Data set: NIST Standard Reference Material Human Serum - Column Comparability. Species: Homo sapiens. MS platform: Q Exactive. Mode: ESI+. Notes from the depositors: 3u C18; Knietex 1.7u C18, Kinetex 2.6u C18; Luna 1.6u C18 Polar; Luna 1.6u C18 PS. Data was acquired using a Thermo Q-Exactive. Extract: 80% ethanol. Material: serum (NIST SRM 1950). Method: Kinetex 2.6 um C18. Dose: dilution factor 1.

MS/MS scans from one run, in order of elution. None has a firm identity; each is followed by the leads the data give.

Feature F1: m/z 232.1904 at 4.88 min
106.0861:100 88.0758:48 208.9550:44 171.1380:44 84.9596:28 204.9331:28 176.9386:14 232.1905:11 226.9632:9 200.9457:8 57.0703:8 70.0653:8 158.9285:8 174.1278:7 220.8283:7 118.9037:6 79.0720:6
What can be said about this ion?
Ion formula probably C12H26NO3+. This ion alone may not settle the call.
Peaks:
57.0703 C4H9+ loss of C8H17NO3
70.0653 C4H8N+ loss of C8H18O3
88.0758 C4H10NO+ loss of C8H16O2
106.0861 C4H12NO2+ loss of C8H14O
171.1380 C10H19O2+ loss of C2H7NO
232.1905 C12H26NO3+ (precursor)

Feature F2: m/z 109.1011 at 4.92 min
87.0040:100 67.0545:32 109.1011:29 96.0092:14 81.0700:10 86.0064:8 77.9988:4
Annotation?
Ion formula C8H13+; adduct and structure open. Possibly formed in the source. Some main peaks are unassigned, so the spectrum may be mixed.

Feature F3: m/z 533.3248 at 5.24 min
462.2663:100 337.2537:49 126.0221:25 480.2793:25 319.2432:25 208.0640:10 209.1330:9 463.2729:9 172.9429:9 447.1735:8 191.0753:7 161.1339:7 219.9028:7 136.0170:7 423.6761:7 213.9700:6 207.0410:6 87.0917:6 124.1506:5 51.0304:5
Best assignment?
Likely Taurocholic acid, CC(CCC(=O)NCCS(=O)(=O)O)C1CCC2C3C(O)CC4CC(O)CCC4(C)C3CC(O)C12C or a close isomer (C26H45NO7S, [M+NH4]+). Likely class: Steroids and steroid derivatives.
Peaks:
87.0917 C4H11N2+
126.0221 C2H8NO3S+
208.0640 C7H14NO4S+
209.1330 C16H17+
462.2663 C26H40NO4S+ loss of H9NO3
463.2729 C23H43O7S+ loss of C3H6N2
480.2793 C26H42NO5S+ loss of 2 H2O + NH3
Ranked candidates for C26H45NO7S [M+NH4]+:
Taurocholic acid, CC(CCC(=O)NCCS(=O)(=O)O)C1CCC2C3C(O)CC4CC(O)CCC4(C)C3CC(O)C12C, p=31%
CC(CCC(=O)NCCS(=O)(=O)O)C1CCC2C3(O)CCC4CC(O)CCC4(C)C3CC(O)C12C, p=8%
taurohyocholic acid, CC(CCC(=O)NCCS(=O)(=O)O)C1CCC2C3C(O)C(O)C4CC(O)CCC4(C)C3CCC12C, p=8%
CC(CCC(=O)NCCS(=O)(=O)O)C1CCC2C3CC(O)C4CC(O)CCC4(C)C3CC(O)C12C, p=5%
CC(CCC(=O)NCCS(=O)(=O)O)C1CCC2C3C(O)CC4(O)CC(O)CCC4(C)C3CCC12C, p=4%
other, p=44%

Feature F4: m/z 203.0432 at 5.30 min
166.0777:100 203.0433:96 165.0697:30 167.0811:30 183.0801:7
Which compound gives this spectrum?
Ion formula probably C13H10Cl+. The selected precursor is its M+2 isotope peak.

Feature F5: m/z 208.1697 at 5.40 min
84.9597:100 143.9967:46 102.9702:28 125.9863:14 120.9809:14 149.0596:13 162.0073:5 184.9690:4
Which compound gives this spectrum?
Ion formula probably C13H22NO+. This ion alone may not settle the call. Some main peaks are unassigned, so the spectrum may be mixed.

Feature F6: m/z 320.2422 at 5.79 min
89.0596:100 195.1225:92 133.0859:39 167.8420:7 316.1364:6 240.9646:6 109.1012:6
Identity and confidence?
Likely formula C16H30O5 ([M+NH4]+, ion C16H34NO5+).
Peaks:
89.0596 C4H9O2+
109.1012 C8H13+
133.0859 C6H13O3+ loss of C10H21NO2
195.1225 C8H19O5+ loss of C8H15N
Ranked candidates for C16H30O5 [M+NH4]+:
2-[2-[2-(2-octa-2,7-dienoxyethoxy)ethoxy]ethoxy]ethanol, C=CCCCC=CCOCCOCCOCCOCCO, p=18%
OCCOCCOCCOCCOC1CCC=CCCC1 (in silico), p=4%
other, p=78%

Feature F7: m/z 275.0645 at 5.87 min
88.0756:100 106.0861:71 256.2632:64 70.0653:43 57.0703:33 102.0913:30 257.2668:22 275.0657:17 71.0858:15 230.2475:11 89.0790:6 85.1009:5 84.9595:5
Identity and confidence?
Fragments with one fitting formula: 106.0861 C4H12NO2+, 88.0756 C4H10NO+, 71.0858 C5H11+, 70.0653 C4H8N+, 57.0703 C4H9+. Often a marker: 70.0653 (proline immonium); isomers are possible.

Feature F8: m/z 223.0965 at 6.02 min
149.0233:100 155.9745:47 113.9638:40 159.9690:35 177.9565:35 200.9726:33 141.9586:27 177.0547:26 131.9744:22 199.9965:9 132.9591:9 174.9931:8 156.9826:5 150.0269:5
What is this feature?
Likely Diethyl phthalate, CCOC(=O)c1ccccc1C(=O)OCC or a close isomer (C12H14O4, [M+H]+). Some main peaks are unassigned, so the spectrum may be mixed.

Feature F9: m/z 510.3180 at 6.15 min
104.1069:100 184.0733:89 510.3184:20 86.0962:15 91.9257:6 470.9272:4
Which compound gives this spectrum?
Tentatively the lipid LPC 16:1;O (C24H48NO8P, [M+H]+).
Peaks:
86.0962 C5H12N+
104.1069 C5H14NO+
184.0733 C5H15NO4P+
510.3184 C24H49NO8P+ (precursor)

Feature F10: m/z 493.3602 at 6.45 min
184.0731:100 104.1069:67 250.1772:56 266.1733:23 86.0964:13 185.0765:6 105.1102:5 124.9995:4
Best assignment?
Tentative formulas, best first: C26H50N2NaO5+, score 0.08. Fragments with one fitting formula: 104.1069 C5H14NO+, 86.0964 C5H12N+. Often a marker: 104.1069 (choline); isomers are possible.

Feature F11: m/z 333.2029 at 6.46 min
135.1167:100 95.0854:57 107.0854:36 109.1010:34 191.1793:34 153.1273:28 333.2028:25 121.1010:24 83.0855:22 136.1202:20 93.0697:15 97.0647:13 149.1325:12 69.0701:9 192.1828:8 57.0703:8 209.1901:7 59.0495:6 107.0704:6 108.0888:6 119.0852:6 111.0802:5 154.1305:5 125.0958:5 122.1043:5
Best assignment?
Tentative formulas, best first: C18H30NaO4+, score 0.21. Fragments with one fitting formula: 153.1273 C10H17O+, 149.1325 C11H17+, 135.1167 C10H15+, 125.0958 C8H13O+, 121.1010 C9H13+, 119.0852 C9H11+, 111.0802 C7H11O+, 109.1010 C8H13+, 107.0854 C8H11+, 107.0704 C4H11O3+, 97.0647 C6H9O+, 95.0854 C7H11+, 93.0697 C7H9+, 83.0855 C6H11+, 69.0701 C5H9+, 59.0495 C3H7O+, 57.0703 C4H9+.

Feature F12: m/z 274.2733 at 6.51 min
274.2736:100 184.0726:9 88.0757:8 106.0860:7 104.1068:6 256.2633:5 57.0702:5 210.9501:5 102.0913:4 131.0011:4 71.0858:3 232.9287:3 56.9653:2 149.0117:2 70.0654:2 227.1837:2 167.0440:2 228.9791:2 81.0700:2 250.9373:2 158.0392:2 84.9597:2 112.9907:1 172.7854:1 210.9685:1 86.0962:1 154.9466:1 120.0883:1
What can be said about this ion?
Precursor loses H2O to 256.2633. Fragments with one fitting formula: 106.0860 C4H12NO2+, 104.1068 C5H14NO+, 102.0913 C5H12NO+, 88.0757 C4H10NO+, 86.0962 C5H12N+, 71.0858 C5H11+, 70.0654 C4H8N+, 57.0702 C4H9+. Often a marker: 104.1068 (choline), 70.0654 (proline immonium); isomers are possible.

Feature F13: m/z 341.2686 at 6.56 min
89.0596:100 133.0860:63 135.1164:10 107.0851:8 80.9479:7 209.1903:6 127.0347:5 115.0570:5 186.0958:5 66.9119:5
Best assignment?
Likely formula C20H36O4 ([M+H]+, ion C20H37O4+).
Peaks:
107.0851 C8H11+
135.1164 C10H15+
209.1903 C14H25O+ loss of C6H12O3

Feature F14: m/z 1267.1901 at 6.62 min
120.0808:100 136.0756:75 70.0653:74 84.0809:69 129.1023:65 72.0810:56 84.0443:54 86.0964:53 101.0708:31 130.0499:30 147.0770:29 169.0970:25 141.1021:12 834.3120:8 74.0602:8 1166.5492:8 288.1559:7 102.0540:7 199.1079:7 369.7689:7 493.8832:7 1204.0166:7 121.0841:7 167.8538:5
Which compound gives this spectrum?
Fragments with one fitting formula: 169.0970 C8H13N2O2+, 141.1021 C7H13N2O+, 136.0756 C8H10NO+, 130.0499 C5H8NO3+, 129.1023 C6H13N2O+, 120.0808 C8H10N+, 101.0708 C4H9N2O+, 86.0964 C5H12N+, 84.0809 C5H10N+, 84.0443 C4H6NO+, 74.0602 C3H8NO+, 72.0810 C4H10N+, 70.0653 C4H8N+. Often a marker: 136.0756 (tyrosine immonium), 120.0808 (phenylalanine immonium), 86.0964 (leucine or isoleucine immonium); isomers are possible.

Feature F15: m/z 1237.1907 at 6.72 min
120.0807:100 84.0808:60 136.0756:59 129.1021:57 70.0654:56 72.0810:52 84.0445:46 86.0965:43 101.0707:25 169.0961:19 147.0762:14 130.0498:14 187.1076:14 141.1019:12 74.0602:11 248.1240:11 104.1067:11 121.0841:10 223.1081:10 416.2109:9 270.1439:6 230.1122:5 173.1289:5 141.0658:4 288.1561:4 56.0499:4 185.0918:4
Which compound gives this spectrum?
Fragments with one fitting formula: 147.0762 C5H11N2O3+, 141.1019 C7H13N2O+, 136.0756 C8H10NO+, 130.0498 C5H8NO3+, 129.1021 C6H13N2O+, 120.0807 C8H10N+, 104.1067 C5H14NO+, 101.0707 C4H9N2O+, 86.0965 C5H12N+, 84.0808 C5H10N+, 84.0445 C4H6NO+, 74.0602 C3H8NO+, 72.0810 C4H10N+, 70.0654 C4H8N+. Often a marker: 136.0756 (tyrosine immonium), 120.0807 (phenylalanine immonium), 86.0965 (leucine or isoleucine immonium); isomers are possible.

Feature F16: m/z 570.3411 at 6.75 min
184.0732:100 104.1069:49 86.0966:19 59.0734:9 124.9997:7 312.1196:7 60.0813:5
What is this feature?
Tentatively the lipid LPC 18:1;O3 (C26H52NO10P, [M+H]+). This scan alone may not settle the call.
Peaks:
60.0813 C3H10N+
86.0966 C5H12N+
104.1069 C5H14NO+
124.9997 C2H6O4P+
184.0732 C5H15NO4P+
312.1196 C11H23NO7P+

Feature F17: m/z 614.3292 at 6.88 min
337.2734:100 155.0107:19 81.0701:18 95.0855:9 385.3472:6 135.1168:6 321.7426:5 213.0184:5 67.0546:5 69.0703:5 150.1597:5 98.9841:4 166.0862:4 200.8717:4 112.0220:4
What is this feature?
Tentatively the lipid LPI 18:2 (C27H49O12P, [M+NH4]+).
Peaks:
67.0546 C5H7+
69.0703 C5H9+
81.0701 C6H9+
95.0855 C7H11+
98.9841 H4O4P+
135.1168 C10H15+
155.0107 C3H8O5P+
166.0862 C9H12NO2+
337.2734 C21H37O3+

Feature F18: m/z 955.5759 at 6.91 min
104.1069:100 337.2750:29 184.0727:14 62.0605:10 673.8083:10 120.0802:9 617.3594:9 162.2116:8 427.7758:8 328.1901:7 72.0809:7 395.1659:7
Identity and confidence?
Ion formula probably C46H89N2O14P2+. This scan alone may not settle the call.
Peaks:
62.0605 C2H8NO+
72.0809 C4H10N+
104.1069 C5H14NO+
120.0802 C8H10N+
184.0727 C5H15NO4P+
328.1901 C20H26NO3+

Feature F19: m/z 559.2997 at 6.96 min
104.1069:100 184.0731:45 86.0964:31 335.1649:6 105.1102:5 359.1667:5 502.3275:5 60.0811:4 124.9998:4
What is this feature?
Fragments with one fitting formula: 104.1069 C5H14NO+, 86.0964 C5H12N+. Often a marker: 104.1069 (choline); isomers are possible.
